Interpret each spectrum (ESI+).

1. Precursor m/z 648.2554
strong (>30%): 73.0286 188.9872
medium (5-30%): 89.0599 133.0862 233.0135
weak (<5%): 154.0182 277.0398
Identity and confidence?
Fragments with one fitting formula: 133.0862 C6H13O3+, 89.0599 C4H9O2+, 73.0286 C3H5O2+. Possible markers: 89.0599 (polyethylene glycol unit). Candidate ion formulas, none certain: C25H48NO14P2+ (100% of fragment height). Eluted at 1086 s.

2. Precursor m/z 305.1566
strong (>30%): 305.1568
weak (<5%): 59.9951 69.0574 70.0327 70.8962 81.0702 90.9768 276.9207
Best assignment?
Best ion formula, uncertain: C12H26NaO7+. This ion alone may not settle the call. Eluted at 1288 s.

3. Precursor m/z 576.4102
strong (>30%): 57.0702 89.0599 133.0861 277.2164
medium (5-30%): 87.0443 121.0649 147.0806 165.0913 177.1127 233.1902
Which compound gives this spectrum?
[M+NH4]+ of C30H54O9; best candidate, uncertain: Anapoe-X-114, CC(C)(C)CC(C)(C)c1ccc(OCCOCCOCCOCCOCCOCCOCCOCCO)cc1. Eluted at 1191 s.
Structure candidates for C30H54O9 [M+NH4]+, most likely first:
  Anapoe-X-114, CC(C)(C)CC(C)(C)c1ccc(OCCOCCOCCOCCOCCOCCOCCOCCO)cc1, p=52%
  CCCCCCCCc1ccc(OCCOCCOCCOCCOCCOCCOCCOCCO)cc1, p=11%
  something else, p=37%
Peak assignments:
  277.2164: C18H29O2+
  233.1902: C16H25O+
  177.1127: C8H17O4+
  165.0913: C10H13O2+
  147.0806: C10H11O+
  133.0861: C6H13O3+
  121.0649: C8H9O+
  89.0599: C4H9O2+
  87.0443: C4H7O2+
  57.0702: C4H9+

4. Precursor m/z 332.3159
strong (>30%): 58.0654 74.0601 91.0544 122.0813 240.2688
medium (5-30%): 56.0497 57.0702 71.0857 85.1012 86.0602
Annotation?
Best ion formula, uncertain: C19H42NO3+. Eluted at 1109 s.
Peak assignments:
  240.2688: C16H34N+
  122.0813: C4H12NO3+
  91.0544: C7H7+
  86.0602: C4H8NO+
  85.1012: C6H13+
  74.0601: C3H8NO+
  71.0857: C5H11+
  58.0654: C3H8N+
  57.0702: C4H9+
  56.0497: C3H6N+

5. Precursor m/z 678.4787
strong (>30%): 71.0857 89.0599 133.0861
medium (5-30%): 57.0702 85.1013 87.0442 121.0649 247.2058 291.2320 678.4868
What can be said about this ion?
Tentatively CC(C)CCCCCCc1ccc(OCCOCCOCCOCCOCCOCCOCCOCCOCCOCCO)cc1 or a related isomer (C35H64O11, [M+NH4]+). Likely class: Phenol ethers. Eluted at 1213 s.
Structure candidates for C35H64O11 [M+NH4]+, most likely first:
  CCCCCCCCCc1ccc(OCCOCCOCCOCCOCCOCCOCCOCCOCCOCCO)cc1, p=29%
  CCCCCCC(C)(C)c1ccc(OCCOCCOCCOCCOCCOCCOCCOCCOCCOCCO)cc1, p=14%
  CC(C)C(C)CC(C)(C)c1ccc(OCCOCCOCCOCCOCCOCCOCCOCCOCCOCCO)cc1, p=6%
  CC(C)CCCCCCc1ccc(OCCOCCOCCOCCOCCOCCOCCOCCOCCOCCO)cc1, p=3%
  something else, p=48%
Peak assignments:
  678.4868: C35H68NO11+ precursor
  291.2320: C19H31O2+
  247.2058: C17H27O+
  133.0861: C6H13O3+
  121.0649: C8H9O+
  89.0599: C4H9O2+
  87.0442: C4H7O2+
  85.1013: C6H13+
  71.0857: C5H11+
  57.0702: C4H9+

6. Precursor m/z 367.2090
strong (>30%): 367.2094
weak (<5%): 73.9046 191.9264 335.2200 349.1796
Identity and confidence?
Best ion formula, uncertain: C18H32NaO6+. Eluted at 1123 s.

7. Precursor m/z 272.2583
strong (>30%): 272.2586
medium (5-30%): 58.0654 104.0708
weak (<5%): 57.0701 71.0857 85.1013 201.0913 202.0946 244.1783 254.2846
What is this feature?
Likely 2-(Dodecyldimethylammonio)acetate, CCCCCCCCCCCC[N+](C)(C)CC(=O)[O-] or a close isomer (C16H33NO2, [M+H]+). Likely class: Carboxylic acids and derivatives. Eluted at 1123 s.
Structure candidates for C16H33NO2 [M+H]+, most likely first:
  2-(Dodecyldimethylammonio)acetate, CCCCCCCCCCCC[N+](C)(C)CC(=O)[O-], p=82%
  something else, p=18%
Peak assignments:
  272.2586: C16H34NO2+ precursor
  104.0708: C4H10NO2+
  85.1013: C6H13+
  71.0857: C5H11+
  58.0654: C3H8N+
  57.0701: C4H9+

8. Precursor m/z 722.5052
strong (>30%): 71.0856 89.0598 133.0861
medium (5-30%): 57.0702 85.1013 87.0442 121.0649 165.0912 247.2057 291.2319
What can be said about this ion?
Tentatively CCCCCCCCCc1ccc(OCCOCCOCCOCCOCCOCCOCCOCCOCCOCCOCCO)cc1 or a related isomer (C37H68O12, [M+NH4]+). Likely class: Phenol ethers. Eluted at 1213 s.
Structure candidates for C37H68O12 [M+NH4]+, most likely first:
  CCCCCCCCCc1ccc(OCCOCCOCCOCCOCCOCCOCCOCCOCCOCCOCCO)cc1, p=37%
  CCCCCCC(C)(C)c1ccc(OCCOCCOCCOCCOCCOCCOCCOCCOCCOCCOCCO)cc1, p=11%
  CCC(C)CCC(CC)c1ccc(OCCOCCOCCOCCOCCOCCOCCOCCOCCOCCOCCO)cc1, p=6%
  something else, p=46%
Peak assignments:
  291.2319: C19H31O2+
  247.2057: C17H27O+
  165.0912: C10H13O2+
  133.0861: C6H13O3+
  121.0649: C8H9O+
  89.0598: C4H9O2+
  87.0442: C4H7O2+
  85.1013: C6H13+
  71.0856: C5H11+
  57.0702: C4H9+

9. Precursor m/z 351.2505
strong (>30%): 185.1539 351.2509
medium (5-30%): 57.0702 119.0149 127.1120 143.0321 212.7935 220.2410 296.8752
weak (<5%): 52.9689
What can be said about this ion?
Fragments with one fitting formula: 127.1120 C8H15O+, 57.0702 C4H9+. Candidate ion formulas, none certain: C19H36NaO4+ (62% of fragment height). Eluted at 1291 s.

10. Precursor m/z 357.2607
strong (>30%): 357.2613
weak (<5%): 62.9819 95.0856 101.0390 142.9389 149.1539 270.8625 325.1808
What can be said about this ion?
Ion formula C18H38NaO5+; adduct and structure open. This ion alone may not settle the call. Eluted at 1186 s.

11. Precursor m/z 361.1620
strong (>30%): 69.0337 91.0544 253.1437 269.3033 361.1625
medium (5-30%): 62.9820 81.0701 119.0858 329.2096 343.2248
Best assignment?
[M+Na]+ of C18H26O6, probably Trimethylolpropane trimethacrylate, C=C(C)C(=O)OCC(CC)(COC(=O)C(=C)C)COC(=O)C(=C)C. Likely class: Carboxylic acids and derivatives. Eluted at 1135 s.
Structure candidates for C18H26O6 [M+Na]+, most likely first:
  Trimethylolpropane trimethacrylate, C=C(C)C(=O)OCC(CC)(COC(=O)C(=C)C)COC(=O)C(=C)C, p=71%
  2,2-bis(but-3-enoyloxymethyl)butyl but-3-enoate, C=CCC(=O)OCC(CC)(COC(=O)CC=C)COC(=O)CC=C, p=7%
  something else, p=22%
Peak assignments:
  361.1625: C18H26NaO6+ precursor
  253.1437: C14H21O4+
  119.0858: C9H11+
  91.0544: C7H7+
  81.0701: C6H9+
  69.0337: C4H5O+

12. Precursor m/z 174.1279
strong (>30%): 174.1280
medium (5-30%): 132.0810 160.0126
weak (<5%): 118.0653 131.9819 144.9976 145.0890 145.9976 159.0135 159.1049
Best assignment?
Likely formula C12H15N ([M+H]+, ion C12H16N+). Eluted at 1148 s.
Structure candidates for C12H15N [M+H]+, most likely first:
  2,2,4-Trimethyl-1,2-dihydroquinoline, CC1=CC(C)(C)Nc2ccccc21, p=25%
  something else, p=75%
Peak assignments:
  174.1280: C12H16N+ precursor
  159.1049: C11H13N+•
  145.0890: C10H11N+•
  132.0810: C9H10N+
  118.0653: C8H8N+

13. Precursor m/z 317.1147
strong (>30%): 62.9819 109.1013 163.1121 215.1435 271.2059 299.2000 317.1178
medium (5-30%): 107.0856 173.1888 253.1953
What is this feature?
Best ion formula, uncertain: C16H22KO4+. This ion alone may not settle the call. Eluted at 1156 s.

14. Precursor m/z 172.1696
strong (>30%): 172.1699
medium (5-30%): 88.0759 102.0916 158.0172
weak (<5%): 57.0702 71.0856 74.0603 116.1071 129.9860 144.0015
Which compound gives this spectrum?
Ion formula C10H22NO+; adduct and structure open. Eluted at 1096 s.
Peak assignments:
  172.1699: C10H22NO+ precursor
  116.1071: C6H14NO+
  102.0916: C5H12NO+
  88.0759: C4H10NO+
  74.0603: C3H8NO+
  71.0856: C5H11+
  57.0702: C4H9+

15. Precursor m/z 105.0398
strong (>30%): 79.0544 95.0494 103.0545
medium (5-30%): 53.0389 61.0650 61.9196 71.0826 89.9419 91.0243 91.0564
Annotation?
Not annotated. Eluted at 1124 s.

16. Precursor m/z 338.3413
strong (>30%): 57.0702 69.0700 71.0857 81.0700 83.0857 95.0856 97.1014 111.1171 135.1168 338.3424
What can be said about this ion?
Likely formula C22H43NO ([M+H]+, ion C22H44NO+). Likely class: Fatty Acyls. Eluted at 1141 s.
Peak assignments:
  338.3424: C22H44NO+ precursor
  135.1168: C10H15+
  111.1171: C8H15+
  97.1014: C7H13+
  95.0856: C7H11+
  83.0857: C6H11+
  81.0700: C6H9+
  71.0857: C5H11+
  69.0700: C5H9+
  57.0702: C4H9+

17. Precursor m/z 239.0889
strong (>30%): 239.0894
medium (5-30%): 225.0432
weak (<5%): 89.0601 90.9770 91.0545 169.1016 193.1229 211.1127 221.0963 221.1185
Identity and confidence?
Fragments with one fitting formula: 89.0601 C4H9O2+. Possible markers: 89.0601 (polyethylene glycol unit). Eluted at 1118 s.

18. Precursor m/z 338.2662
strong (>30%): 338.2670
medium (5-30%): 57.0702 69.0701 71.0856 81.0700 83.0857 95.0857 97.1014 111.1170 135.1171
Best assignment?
Fragments with one fitting formula: 135.1171 C10H15+, 111.1170 C8H15+, 97.1014 C7H13+, 95.0857 C7H11+, 83.0857 C6H11+, 81.0700 C6H9+, 71.0856 C5H11+, 69.0701 C5H9+, 57.0702 C4H9+. Eluted at 1136 s.

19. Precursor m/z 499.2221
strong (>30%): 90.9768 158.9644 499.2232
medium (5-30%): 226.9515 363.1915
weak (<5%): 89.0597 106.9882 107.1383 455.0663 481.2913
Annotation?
Best ion formula, uncertain: C24H41ClKO6+. This ion alone may not settle the call. Eluted at 1203 s.

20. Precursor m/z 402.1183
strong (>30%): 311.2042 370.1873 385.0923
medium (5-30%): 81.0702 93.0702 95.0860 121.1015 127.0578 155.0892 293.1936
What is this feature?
Losses from the precursor: NH3 to 385.0923. Fragments with one fitting formula: 121.1015 C9H13+, 95.0860 C7H11+, 93.0702 C7H9+, 81.0702 C6H9+. Eluted at 1119 s.

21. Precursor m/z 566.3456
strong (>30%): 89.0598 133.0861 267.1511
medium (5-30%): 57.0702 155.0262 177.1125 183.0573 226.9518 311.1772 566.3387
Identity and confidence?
Fragments with one fitting formula: 89.0598 C4H9O2+, 57.0702 C4H9+. Possible markers: 89.0598 (polyethylene glycol unit). Eluted at 1199 s.

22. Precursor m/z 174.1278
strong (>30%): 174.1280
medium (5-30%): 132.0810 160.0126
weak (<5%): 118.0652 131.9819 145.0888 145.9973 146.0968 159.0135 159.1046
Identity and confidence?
[M+H]+ of C12H15N; best candidate, uncertain: 2,2,4-Trimethyl-1,2-dihydroquinoline, CC1=CC(C)(C)Nc2ccccc21. Eluted at 1170 s.
Structure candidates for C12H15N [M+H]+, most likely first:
  2,2,4-Trimethyl-1,2-dihydroquinoline, CC1=CC(C)(C)Nc2ccccc21, p=67%
  something else, p=33%
Peak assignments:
  174.1280: C12H16N+ precursor
  159.1046: C11H13N+•
  146.0968: C10H12N+
  145.0888: C10H11N+•
  132.0810: C9H10N+
  118.0652: C8H8N+

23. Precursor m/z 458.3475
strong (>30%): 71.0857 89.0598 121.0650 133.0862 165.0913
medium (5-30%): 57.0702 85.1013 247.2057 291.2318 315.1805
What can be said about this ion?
Tentatively CCCCCCCCCc1ccc(OCCOCCOCCOCCOCCO)cc1 or a related isomer (C25H44O6, [M+NH4]+). Likely class: Benzene and substituted derivatives. Eluted at 1221 s.
Structure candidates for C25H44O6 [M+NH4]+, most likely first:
  CCCCCCCCCc1ccc(OCCOCCOCCOCCOCCO)cc1, p=17%
  CCCCCCC(C)(C)c1ccc(OCCOCCOCCOCCOCCO)cc1, p=13%
  something else, p=70%
Peak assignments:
  315.1805: C16H27O6+
  247.2057: C17H27O+
  165.0913: C10H13O2+
  121.0650: C8H9O+
  85.1013: C6H13+
  71.0857: C5H11+
  57.0702: C4H9+

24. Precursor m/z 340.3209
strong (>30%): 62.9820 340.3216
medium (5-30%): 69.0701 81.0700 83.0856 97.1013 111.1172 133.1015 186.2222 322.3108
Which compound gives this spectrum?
Ion formula C21H42NO2+; adduct and structure open. Eluted at 1116 s.
Peak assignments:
  340.3216: C21H42NO2+ precursor
  322.3108: C21H40NO+
  186.2222: C12H28N+
  133.1015: C10H13+
  111.1172: C8H15+
  97.1013: C7H13+
  83.0856: C6H11+
  81.0700: C6H9+
  69.0701: C5H9+

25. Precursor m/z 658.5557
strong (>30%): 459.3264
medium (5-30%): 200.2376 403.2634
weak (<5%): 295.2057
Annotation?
Candidate ion formulas, none certain: C45H72NO2+ (100% of fragment height). Top candidate: [M+NH4]+ of C45H68O2. Under C45H72NO2+: fragments: 459.3264 C32H43O2+, 403.2634 C28H35O2+, 295.2057 C21H27O+, 200.2376 C13H30N+. Eluted at 1169 s.

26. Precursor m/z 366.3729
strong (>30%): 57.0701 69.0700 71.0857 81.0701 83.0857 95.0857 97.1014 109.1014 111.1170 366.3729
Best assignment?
Likely formula C24H47NO ([M+H]+, ion C24H48NO+). Likely class: Fatty Acyls. Eluted at 1165 s.
Peak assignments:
  366.3729: C24H48NO+ precursor
  111.1170: C8H15+
  109.1014: C8H13+
  97.1014: C7H13+
  95.0857: C7H11+
  83.0857: C6H11+
  81.0701: C6H9+
  71.0857: C5H11+
  69.0700: C5H9+
  57.0701: C4H9+

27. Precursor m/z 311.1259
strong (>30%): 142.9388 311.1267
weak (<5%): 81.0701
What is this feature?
Candidate ion formulas, none certain: C13H28O2PS2+ (76% of fragment height). Eluted at 1183 s.

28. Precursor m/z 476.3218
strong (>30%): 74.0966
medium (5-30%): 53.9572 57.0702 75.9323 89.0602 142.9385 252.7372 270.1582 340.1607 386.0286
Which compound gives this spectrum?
Fragments with one fitting formula: 89.0602 C4H9O2+, 74.0966 C4H12N+, 57.0702 C4H9+. Candidate ion formulas, none certain: C24H46NO8+ (42% of fragment height). Eluted at 1180 s.

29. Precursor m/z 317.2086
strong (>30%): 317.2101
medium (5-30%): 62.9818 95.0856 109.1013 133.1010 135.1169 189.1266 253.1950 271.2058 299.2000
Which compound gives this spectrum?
Best ion formula, uncertain: C18H30NaO3+. This ion alone may not settle the call. Eluted at 1158 s.

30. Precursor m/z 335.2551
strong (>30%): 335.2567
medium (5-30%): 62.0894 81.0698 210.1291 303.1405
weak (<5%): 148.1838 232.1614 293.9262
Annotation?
Best ion formula, uncertain: C19H36NaO3+. Eluted at 1261 s.

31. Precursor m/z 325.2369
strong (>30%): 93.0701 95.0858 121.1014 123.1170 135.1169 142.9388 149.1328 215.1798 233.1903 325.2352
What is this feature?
Probably MG 16:3, C19H32O4, as [M+H]+. Eluted at 1170 s.
Peak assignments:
  325.2352: C19H33O4+ precursor
  233.1903: C16H25O+
  215.1798: C16H23+
  149.1328: C11H17+
  135.1169: C10H15+
  123.1170: C9H15+
  121.1014: C9H13+
  95.0858: C7H11+
  93.0701: C7H9+

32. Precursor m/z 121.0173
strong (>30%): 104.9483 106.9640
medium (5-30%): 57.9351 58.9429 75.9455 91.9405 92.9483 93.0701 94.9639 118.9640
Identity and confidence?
Reads as inorganic or metal-containing ion. Eluted at 1124 s.

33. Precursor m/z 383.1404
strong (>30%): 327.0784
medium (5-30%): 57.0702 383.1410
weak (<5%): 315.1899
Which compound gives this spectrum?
Best ion formula, uncertain: C22H24O4P+. Eluted at 1197 s.
Structure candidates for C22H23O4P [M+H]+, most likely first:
  (2-tert-butylphenyl) diphenyl phosphate, CC(C)(C)c1ccccc1OP(=O)(Oc1ccccc1)Oc1ccccc1, p=46%
  (4-tert-butylphenyl) diphenyl phosphate, CC(C)(C)c1ccc(OP(=O)(Oc2ccccc2)Oc2ccccc2)cc1, p=5%
  something else, p=49%
Peak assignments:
  383.1410: C22H24O4P+ precursor
  327.0784: C18H16O4P+
  57.0702: C4H9+

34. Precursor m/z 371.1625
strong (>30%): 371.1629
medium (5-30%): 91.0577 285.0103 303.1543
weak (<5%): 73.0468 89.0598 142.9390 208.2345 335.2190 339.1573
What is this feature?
Fragments with one fitting formula: 89.0598 C4H9O2+. Possible markers: 89.0598 (polyethylene glycol unit). Eluted at 1151 s.

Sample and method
Instrument: Q Exactive HF
Preparation in this study: 1 L river water, solid-phase extraction on HLB disks, eluted with organic solvents, dried and resuspended in acetonitrile/water 10:90. LC-HRMS on Q Exactive HF, positive mode.
Run details: extract: solid-phase extraction (HLB disk), acetonitrile/water 10:90; setting: river, Luxembourg monitoring; method: LC-HRMS Q Exactive HF, positive mode; material: river surface water
Title: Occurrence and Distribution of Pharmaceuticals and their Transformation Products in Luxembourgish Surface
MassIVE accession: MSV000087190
